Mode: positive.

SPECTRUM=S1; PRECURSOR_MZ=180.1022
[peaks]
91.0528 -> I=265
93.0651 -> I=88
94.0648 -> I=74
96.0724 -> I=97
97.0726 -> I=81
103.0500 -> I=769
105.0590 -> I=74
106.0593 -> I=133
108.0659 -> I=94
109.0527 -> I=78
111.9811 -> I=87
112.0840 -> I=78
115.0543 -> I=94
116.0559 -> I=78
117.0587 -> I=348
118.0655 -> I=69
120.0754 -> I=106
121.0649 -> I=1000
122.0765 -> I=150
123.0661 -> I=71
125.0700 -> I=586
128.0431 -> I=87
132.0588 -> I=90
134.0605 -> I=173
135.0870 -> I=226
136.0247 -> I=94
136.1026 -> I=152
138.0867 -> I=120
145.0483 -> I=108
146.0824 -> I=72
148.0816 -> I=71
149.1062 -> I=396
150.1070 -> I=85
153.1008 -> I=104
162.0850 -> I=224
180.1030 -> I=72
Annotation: The ion is C10H14NO2+. Some main peaks are unassigned, so the spectrum may be mixed. It comes off at 96 s.

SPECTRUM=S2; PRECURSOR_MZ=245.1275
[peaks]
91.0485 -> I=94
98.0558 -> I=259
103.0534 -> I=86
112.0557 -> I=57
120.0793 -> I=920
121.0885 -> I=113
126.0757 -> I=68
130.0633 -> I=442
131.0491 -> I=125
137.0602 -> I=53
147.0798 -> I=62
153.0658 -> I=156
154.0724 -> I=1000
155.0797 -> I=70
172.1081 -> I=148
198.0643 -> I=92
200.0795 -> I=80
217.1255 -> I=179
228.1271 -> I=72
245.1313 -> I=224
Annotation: Likely cyclo(L-Phe-D-Pro), O=C1NC(Cc2ccccc2)C(=O)N2CCCC12 or a close isomer (C14H16N2O2, [M+H]+). It comes off at 72 s.
Annotated peaks: 91.0485 C2H7N2O2+; 103.0534 C8H7+; 120.0793 C8H10N+; 130.0633 C9H8N+; 131.0491 C9H7O+; 137.0602 C8H9O2+; 147.0798 C10H11O+ (C4H6N2O lost); 153.0658 C7H9N2O2+ (C7H8 lost); 155.0797 C7H11N2O2+ (C7H6 lost); 245.1313 C14H17N2O2+ precursor
Candidates for C14H16N2O2 [M+H]+, with the chance of each: cyclo(L-Phe-D-Pro), O=C1NC(Cc2ccccc2)C(=O)N2CCCC12 0.74; something else 0.26

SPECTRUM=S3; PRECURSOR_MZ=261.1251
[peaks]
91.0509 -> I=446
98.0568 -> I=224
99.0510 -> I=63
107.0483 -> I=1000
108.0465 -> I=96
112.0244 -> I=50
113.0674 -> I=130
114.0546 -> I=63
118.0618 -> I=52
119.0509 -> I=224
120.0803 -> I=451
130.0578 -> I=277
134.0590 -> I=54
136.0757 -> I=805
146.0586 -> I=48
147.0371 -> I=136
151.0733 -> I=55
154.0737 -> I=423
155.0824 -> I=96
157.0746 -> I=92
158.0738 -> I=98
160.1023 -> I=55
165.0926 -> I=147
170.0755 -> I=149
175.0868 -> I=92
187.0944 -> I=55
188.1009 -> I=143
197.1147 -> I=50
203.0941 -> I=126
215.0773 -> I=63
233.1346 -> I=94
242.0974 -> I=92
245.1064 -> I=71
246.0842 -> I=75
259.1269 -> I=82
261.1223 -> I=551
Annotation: [M+H]+ of C14H16N2O3; a weak lead is cyclo(tyrosyl-prolyl), O=C1NC(Cc2ccc(O)cc2)C(=O)N2CCCC12 or something close to it. It comes off at 71 s.
Annotated peaks: 91.0509 C2H7N2O2+; 107.0483 C7H7O+; 114.0546 C5H8NO2+; 119.0509 C8H7O+; 120.0803 C8H10N+; 134.0590 C8H8NO+; 136.0757 C8H10NO+; 146.0586 C9H8NO+; 155.0824 C7H11N2O2+; 157.0746 C10H9N2+; 165.0926 C10H13O2+ (C4H4N2O lost); 175.0868 C10H11N2O+ (C4H6O2 lost); 261.1223 C14H17N2O3+ precursor
Candidates for C14H16N2O3 [M+H]+, with the chance of each: cyclo(tyrosyl-prolyl), O=C1NC(Cc2ccc(O)cc2)C(=O)N2CCCC12 0.56; something else 0.44

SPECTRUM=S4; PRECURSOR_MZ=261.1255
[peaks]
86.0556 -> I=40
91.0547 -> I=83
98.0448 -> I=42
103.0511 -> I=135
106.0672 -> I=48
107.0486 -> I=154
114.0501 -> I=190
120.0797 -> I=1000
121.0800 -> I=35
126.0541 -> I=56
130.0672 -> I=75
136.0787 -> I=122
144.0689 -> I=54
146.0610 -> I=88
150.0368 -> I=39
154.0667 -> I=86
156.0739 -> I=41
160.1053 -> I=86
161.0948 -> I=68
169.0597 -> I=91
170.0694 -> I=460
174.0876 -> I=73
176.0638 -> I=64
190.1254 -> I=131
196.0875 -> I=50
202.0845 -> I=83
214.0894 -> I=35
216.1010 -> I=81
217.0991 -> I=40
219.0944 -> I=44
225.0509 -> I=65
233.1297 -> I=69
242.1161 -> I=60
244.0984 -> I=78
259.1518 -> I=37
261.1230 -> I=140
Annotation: [M+H]+ of C14H16N2O3; a weak lead is cyclo(Phe-4-Hyp), O=C1C(Cc2ccccc2)N=C(O)C2CC(O)CN12 or something close to it. It comes off at 104 s.
Annotated peaks: 91.0547 C7H7+; 103.0511 C3H7N2O2+; 107.0486 C7H7O+; 120.0797 C8H10N+; 126.0541 C6H8NO2+; 146.0610 C9H8NO+; 154.0667 C11H8N+; 161.0948 C11H13O+; 169.0597 C7H9N2O3+ (C7H8 lost); 202.0845 C12H12NO2+ (C2H5NO lost); 216.1010 C13H14NO2+ (CH3NO lost); 217.0991 C12H13N2O2+ (C2H4O lost); 233.1297 C13H17N2O2+ (CO lost); 244.0984 C14H14NO3+ (NH3 lost); 261.1230 C14H17N2O3+ precursor
Candidates for C14H16N2O3 [M+H]+, with the chance of each: cyclo(Phe-4-Hyp), O=C1C(Cc2ccccc2)N=C(O)C2CC(O)CN12 0.45; cyclo(-L-Phe-D-6-Hyp), O=C1C(Cc2ccccc2)N=C(O)C2(O)CCCN12 0.03; something else 0.52

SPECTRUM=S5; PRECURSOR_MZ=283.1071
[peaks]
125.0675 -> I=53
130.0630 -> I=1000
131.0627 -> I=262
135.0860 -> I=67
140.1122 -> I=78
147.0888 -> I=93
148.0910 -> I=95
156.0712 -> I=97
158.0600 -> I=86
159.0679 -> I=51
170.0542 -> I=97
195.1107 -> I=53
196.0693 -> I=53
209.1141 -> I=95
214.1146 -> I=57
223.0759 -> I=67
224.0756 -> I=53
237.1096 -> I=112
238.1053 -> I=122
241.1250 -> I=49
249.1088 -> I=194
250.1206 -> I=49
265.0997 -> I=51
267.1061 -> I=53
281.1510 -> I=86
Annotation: Likely cyclo(tyrosyl-prolyl), O=C1NC(Cc2ccc(O)cc2)C(=O)N2CCCC12 or a close isomer (C14H16N2O3, [M+Na]+). Another ion of the same compound would help confirm this. It comes off at 84 s.
Annotated peaks: 125.0675 C4H10N2NaO+; 130.0630 C7H9NNa+; 147.0888 C7H12N2Na+; 158.0600 C10H8NO+

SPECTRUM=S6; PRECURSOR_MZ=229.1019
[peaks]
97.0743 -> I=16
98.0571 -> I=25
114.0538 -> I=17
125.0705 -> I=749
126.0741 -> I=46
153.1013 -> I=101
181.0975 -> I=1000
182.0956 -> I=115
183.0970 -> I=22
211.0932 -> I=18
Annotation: [M+H]+ of C10H16N2O2S; a weak lead is cyclo(methionylpropyl), CSCCC1NC(=O)C2CCCN2C1=O or something close to it. It comes off at 98 s.
Annotated peaks: 125.0705 C6H9N2O+; 153.1013 C8H13N2O+ (C2H4OS lost); 181.0975 C9H13N2O2+ (CH4S lost)
Candidates for C10H16N2O2S [M+H]+, with the chance of each: cyclo(methionylpropyl), CSCCC1NC(=O)C2CCCN2C1=O 0.59; something else 0.41

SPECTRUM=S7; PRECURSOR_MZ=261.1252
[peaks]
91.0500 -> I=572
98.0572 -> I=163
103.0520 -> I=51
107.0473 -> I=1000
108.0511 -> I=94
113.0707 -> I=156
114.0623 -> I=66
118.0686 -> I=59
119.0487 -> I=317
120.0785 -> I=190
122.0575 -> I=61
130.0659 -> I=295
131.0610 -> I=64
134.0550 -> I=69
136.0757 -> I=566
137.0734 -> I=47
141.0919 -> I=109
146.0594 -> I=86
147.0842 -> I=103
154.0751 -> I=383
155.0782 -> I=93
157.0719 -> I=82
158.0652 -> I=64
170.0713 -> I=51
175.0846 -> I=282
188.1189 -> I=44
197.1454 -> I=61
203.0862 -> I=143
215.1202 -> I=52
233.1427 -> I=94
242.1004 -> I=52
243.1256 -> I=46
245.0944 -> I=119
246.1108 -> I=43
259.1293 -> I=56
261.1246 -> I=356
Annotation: Likely cyclo(tyrosyl-prolyl), O=C1NC(Cc2ccc(O)cc2)C(=O)N2CCCC12 or a close isomer (C14H16N2O3, [M+H]+). It comes off at 74 s.
Annotated peaks: 91.0500 C2H7N2O2+; 103.0520 C3H7N2O2+; 107.0473 C7H7O+; 113.0707 C5H9N2O+; 119.0487 C8H7O+; 130.0659 C9H8N+; 131.0610 C8H7N2+; 136.0757 C8H10NO+; 141.0919 C8H13O2+; 146.0594 C9H8NO+; 175.0846 C10H11N2O+ (C4H6O2 lost); 215.1202 C13H15N2O+ (CH2O2 lost); 245.0944 C13H13N2O3+ (CH4 lost); 261.1246 C14H17N2O3+ precursor
Candidates for C14H16N2O3 [M+H]+, with the chance of each: cyclo(tyrosyl-prolyl), O=C1NC(Cc2ccc(O)cc2)C(=O)N2CCCC12 0.36; something else 0.64

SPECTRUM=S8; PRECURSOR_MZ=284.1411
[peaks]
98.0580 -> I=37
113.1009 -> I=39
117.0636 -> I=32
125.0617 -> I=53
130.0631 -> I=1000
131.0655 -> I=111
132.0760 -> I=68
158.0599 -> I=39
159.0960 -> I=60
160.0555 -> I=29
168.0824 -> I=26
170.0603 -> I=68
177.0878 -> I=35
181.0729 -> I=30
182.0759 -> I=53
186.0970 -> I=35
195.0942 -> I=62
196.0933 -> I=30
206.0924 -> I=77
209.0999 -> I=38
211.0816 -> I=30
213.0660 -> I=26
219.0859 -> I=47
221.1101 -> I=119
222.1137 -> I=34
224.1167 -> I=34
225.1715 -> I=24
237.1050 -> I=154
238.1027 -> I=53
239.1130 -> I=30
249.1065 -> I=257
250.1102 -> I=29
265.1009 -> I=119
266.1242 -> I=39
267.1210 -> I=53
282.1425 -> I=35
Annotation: Tentative composition C16H18N3O2+. Some main peaks are unassigned, so the spectrum may be mixed. It comes off at 100 s.

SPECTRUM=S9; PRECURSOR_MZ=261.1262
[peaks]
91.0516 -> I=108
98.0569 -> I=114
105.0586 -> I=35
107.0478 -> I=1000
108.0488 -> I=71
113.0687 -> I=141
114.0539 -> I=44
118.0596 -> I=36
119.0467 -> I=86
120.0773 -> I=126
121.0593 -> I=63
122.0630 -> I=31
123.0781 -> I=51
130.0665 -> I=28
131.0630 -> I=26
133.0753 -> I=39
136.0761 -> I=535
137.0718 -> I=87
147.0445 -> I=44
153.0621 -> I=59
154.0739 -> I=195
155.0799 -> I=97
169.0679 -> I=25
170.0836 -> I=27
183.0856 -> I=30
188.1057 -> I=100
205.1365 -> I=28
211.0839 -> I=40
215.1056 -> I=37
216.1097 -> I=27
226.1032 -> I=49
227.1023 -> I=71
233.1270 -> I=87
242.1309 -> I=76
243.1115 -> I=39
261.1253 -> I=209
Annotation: Likely cyclo(tyrosyl-prolyl), O=C1NC(Cc2ccc(O)cc2)C(=O)N2CCCC12 or a close isomer (C14H16N2O3, [M+H]+). Class: Carboxylic acids and derivatives. It comes off at 89 s.
Annotated peaks: 91.0516 C2H7N2O2+; 107.0478 C7H7O+; 114.0539 C5H8NO2+; 119.0467 C3H7N2O3+; 121.0593 C3H9N2O3+; 123.0781 C3H11N2O3+; 136.0761 C8H10NO+; 137.0718 C7H9N2O+; 147.0445 C9H7O2+; 188.1057 C12H14NO+ (C2H3NO2 lost); 233.1270 C13H17N2O2+ (CO lost); 261.1253 C14H17N2O3+ precursor
Candidates for C14H16N2O3 [M+H]+, with the chance of each: cyclo(tyrosyl-prolyl), O=C1NC(Cc2ccc(O)cc2)C(=O)N2CCCC12 0.88; something else 0.12

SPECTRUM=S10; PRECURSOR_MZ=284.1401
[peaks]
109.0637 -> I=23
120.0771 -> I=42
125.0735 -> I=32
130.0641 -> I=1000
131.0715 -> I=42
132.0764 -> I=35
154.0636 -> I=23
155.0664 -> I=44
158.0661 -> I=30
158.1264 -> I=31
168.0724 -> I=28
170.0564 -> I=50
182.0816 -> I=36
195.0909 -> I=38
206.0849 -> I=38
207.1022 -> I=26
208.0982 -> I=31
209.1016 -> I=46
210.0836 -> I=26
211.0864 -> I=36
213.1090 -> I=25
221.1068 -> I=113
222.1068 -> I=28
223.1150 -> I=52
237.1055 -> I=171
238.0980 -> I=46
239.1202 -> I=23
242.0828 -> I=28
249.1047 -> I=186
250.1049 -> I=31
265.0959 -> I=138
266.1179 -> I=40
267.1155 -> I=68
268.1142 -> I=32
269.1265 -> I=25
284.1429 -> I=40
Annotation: [M+H]+ of C16H17N3O2; a weak lead is cyclo(L-Trp-L-Pro), O=C1NC(Cc2c[nH]c3ccccc23)C(=O)N2CCCC12 or something close to it. It comes off at 101 s.
Annotated peaks: 120.0771 C3H10N3O2+; 130.0641 C9H8N+; 221.1068 C15H13N2+ (CH5NO2 lost); 238.0980 C14H12N3O+ (C2H6O lost); 249.1047 C16H13N2O+ (H2O + NH3 lost); 267.1155 C16H15N2O2+ (NH3 lost)
Candidates for C16H17N3O2 [M+H]+, with the chance of each: cyclo(L-Trp-L-Pro), O=C1NC(Cc2c[nH]c3ccccc23)C(=O)N2CCCC12 0.56; something else 0.44

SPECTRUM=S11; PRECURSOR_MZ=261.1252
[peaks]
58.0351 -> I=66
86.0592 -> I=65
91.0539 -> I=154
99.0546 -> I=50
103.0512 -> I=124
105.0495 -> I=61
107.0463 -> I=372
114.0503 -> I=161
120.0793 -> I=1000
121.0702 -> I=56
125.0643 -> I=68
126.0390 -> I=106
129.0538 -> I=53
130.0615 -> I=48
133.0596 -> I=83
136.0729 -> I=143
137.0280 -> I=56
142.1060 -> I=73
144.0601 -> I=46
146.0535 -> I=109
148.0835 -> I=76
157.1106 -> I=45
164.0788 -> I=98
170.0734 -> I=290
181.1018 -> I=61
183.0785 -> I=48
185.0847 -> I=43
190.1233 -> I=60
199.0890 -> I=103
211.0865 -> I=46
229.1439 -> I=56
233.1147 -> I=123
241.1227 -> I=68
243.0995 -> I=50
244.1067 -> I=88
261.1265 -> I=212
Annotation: Likely cyclo(tyrosyl-prolyl), O=C1NC(Cc2ccc(O)cc2)C(=O)N2CCCC12 or a close isomer (C14H16N2O3, [M+H]+). This scan alone may not settle the call. It comes off at 99 s.
Annotated peaks: 86.0592 C4H8NO+; 91.0539 C7H7+; 99.0546 C4H7N2O+; 103.0512 C3H7N2O2+; 107.0463 C2H7N2O3+; 120.0793 C8H10N+; 129.0538 C6H9O3+; 133.0596 C4H9N2O3+; 190.1233 C12H16NO+ (C2HNO2 lost); 211.0865 C13H11N2O+ (CH6O2 lost); 261.1265 C14H17N2O3+ precursor
Candidates for C14H16N2O3 [M+H]+, with the chance of each: cyclo(tyrosyl-prolyl), O=C1NC(Cc2ccc(O)cc2)C(=O)N2CCCC12 0.85; something else 0.15

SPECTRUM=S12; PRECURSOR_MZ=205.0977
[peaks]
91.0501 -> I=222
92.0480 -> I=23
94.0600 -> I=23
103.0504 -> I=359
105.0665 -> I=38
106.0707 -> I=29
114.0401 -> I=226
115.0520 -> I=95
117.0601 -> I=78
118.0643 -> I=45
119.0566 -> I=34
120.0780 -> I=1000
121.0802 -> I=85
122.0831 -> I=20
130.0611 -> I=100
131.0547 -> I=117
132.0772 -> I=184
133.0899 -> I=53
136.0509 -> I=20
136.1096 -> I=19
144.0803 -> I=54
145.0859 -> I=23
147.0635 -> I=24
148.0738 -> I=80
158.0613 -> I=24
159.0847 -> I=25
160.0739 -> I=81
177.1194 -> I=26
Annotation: Tentative composition C11H13N2O2+. This scan alone may not settle the call. Some main peaks are unassigned, so the spectrum may be mixed. It comes off at 80 s.

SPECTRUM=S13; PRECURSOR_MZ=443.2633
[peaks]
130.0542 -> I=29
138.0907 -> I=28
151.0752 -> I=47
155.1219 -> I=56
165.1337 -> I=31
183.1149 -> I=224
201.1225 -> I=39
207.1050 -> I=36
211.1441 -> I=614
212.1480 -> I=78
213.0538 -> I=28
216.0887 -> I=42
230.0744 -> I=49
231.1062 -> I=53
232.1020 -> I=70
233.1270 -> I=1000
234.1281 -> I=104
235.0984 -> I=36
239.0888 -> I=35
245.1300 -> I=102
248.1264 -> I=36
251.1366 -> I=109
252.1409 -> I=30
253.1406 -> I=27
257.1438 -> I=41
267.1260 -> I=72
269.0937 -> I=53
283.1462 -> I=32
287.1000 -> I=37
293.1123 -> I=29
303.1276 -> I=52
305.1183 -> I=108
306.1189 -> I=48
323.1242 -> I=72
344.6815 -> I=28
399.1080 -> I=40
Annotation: Tentative composition C22H36N4NaO4+. This scan alone may not settle the call. It comes off at 114 s.
Annotated peaks: 151.0752 C9H11O2+

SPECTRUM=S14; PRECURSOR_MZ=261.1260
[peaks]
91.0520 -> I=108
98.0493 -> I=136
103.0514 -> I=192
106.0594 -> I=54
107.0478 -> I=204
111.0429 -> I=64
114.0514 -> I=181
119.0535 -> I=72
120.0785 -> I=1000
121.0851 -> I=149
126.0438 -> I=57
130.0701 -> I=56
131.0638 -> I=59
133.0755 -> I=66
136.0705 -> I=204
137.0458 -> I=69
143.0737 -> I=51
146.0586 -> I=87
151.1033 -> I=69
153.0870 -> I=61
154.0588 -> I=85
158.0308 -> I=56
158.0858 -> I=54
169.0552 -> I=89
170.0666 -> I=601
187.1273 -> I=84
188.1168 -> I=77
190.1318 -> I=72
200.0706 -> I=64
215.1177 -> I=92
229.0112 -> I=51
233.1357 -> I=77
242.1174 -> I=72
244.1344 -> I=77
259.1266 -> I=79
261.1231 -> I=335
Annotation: Tentative composition C14H17N2O3+. Class: Carboxylic acids and derivatives. This scan alone may not settle the call. It comes off at 102 s.
Annotated peaks: 91.0520 C2H7N2O2+; 103.0514 C3H7N2O2+; 107.0478 C7H7O+; 111.0429 C6H7O2+; 133.0755 C8H9N2+; 146.0586 C9H8NO+; 200.0706 C12H10NO2+ (C2H7NO lost); 215.1177 C13H15N2O+ (CH2O2 lost); 261.1231 C14H17N2O3+ precursor

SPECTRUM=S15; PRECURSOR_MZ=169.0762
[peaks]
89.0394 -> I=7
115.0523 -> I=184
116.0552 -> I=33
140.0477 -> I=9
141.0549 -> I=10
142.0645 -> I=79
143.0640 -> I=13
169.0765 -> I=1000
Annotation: [M+H]+ of C11H8N2; best candidate, uncertain: Norharman, c1ccc2c(c1)[nH]c1cnccc12. It comes off at 111 s.

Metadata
Organism or sample type: Actinomycetes
Instrument: micrOTOF II
Method: micrOTOF II
Dataset: Marine Actino coculture replicates
Tags: marine actinomycetes, antibiotics, microbial coculture
Repository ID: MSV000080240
